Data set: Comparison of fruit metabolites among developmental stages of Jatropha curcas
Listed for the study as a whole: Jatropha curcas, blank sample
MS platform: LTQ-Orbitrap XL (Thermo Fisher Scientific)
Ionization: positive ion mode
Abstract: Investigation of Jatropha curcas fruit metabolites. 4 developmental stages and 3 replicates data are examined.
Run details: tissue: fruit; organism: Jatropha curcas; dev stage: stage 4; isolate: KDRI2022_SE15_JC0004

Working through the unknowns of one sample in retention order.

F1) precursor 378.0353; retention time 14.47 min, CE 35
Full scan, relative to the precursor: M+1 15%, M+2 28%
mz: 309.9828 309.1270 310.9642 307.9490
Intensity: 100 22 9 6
Reads as inorganic or metal-containing ion. Estimated probability 0.80.

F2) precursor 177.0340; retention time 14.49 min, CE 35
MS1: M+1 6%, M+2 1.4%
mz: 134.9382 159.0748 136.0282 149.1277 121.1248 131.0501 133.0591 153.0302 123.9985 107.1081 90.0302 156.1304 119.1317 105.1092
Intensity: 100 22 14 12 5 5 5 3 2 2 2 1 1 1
Reads as inorganic or metal-containing ion. This scan alone may not settle the call. Estimated probability 0.78.

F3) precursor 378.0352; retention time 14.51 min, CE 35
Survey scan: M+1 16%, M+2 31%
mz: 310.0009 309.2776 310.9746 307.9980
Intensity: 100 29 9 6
Reads as inorganic or metal-containing ion. This scan alone may not settle the call. Estimated probability 0.78.

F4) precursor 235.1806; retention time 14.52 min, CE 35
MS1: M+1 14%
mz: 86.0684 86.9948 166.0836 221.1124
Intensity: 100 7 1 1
Best ion formula, uncertain: C14H23N2O+. Much of the strong signal is not assigned to this ion.

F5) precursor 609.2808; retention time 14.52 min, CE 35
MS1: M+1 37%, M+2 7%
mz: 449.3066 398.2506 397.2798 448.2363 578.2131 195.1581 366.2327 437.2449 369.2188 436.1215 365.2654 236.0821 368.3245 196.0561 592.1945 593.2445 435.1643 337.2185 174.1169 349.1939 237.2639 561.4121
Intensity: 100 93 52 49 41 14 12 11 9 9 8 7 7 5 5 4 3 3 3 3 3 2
Best ion formula, uncertain: C33H41N2O9+. This scan alone may not settle the call.

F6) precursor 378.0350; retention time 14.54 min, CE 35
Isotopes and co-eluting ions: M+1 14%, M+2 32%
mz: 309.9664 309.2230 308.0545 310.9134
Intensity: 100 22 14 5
Reads as inorganic or metal-containing ion. This scan alone may not settle the call. Estimated probability 0.78.

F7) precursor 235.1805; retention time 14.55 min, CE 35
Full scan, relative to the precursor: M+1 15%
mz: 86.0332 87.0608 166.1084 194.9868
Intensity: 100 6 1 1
Best ion formula, uncertain: C14H23N2O+. Much of the strong signal is not assigned to this ion.

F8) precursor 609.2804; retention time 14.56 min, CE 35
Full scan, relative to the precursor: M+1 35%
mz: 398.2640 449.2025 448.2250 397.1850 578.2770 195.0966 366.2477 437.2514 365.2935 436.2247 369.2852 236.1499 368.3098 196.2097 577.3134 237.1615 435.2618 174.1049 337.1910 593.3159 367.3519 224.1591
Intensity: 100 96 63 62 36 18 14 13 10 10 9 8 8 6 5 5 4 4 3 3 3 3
Best ion formula, uncertain: C33H41N2O9+. This scan alone may not settle the call. Estimated probability 0.88.
Peaks: 448.2250 C31H30NO2+ | 397.1850 C20H29O8+ | 365.2935 C25H37N2+ | 236.1499 C10H22NO5+ | 195.0966 C6H15N2O5+

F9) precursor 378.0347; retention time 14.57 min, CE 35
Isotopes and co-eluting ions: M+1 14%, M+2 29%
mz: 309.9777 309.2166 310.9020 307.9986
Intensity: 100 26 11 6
Reads as inorganic or metal-containing ion. This scan alone may not settle the call. Estimated probability 0.78.

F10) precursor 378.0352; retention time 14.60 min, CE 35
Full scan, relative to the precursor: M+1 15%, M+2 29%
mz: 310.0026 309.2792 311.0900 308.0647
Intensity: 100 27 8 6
Reads as inorganic or metal-containing ion. This scan alone may not settle the call. Estimated probability 0.78.

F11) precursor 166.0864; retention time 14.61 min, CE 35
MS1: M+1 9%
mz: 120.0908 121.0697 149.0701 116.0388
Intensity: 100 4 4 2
Best ion formula, uncertain: C9H12NO2+. This scan alone may not settle the call. Much of the strong signal is not assigned to this ion.

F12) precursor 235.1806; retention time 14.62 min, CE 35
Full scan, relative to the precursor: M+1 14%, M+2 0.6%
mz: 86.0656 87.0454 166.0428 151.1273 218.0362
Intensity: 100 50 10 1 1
Best ion formula, uncertain: C14H23N2O+. Much of the strong signal is not assigned to this ion.

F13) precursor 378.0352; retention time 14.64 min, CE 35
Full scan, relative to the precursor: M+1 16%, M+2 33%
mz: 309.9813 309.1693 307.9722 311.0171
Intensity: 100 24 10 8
Reads as inorganic or metal-containing ion. This scan alone may not settle the call. Estimated probability 0.78.

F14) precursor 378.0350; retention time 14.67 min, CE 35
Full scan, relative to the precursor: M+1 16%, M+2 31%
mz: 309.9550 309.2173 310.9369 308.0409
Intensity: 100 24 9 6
Reads as inorganic or metal-containing ion. Estimated probability 0.80.

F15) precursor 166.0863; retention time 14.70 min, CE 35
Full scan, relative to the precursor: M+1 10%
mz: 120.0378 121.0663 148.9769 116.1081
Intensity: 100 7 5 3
Best ion formula, uncertain: C9H12NO2+. This scan alone may not settle the call. Much of the strong signal is not assigned to this ion.
